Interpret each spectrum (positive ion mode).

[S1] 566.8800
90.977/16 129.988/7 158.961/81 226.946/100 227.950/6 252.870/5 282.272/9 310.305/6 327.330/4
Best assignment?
Likely inorganic or metal-containing ion. Retention 603 s.

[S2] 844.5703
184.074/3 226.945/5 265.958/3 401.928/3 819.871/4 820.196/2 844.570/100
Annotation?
Ion formula probably C45H83NO11P+. This scan alone may not settle the call. Retention 601 s.

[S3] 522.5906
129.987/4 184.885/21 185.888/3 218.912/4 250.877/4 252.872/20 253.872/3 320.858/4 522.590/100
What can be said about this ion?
Likely inorganic or metal-containing ion. Retention 601 s.

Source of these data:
Sample origin: Mus musculus
MS platform: impact
Preparation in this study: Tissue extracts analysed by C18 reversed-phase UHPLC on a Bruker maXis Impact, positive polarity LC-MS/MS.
Treatment: GBS colonization
Method: C18 RP-UHPLC positive maXis Impact
Material: uterus
Repository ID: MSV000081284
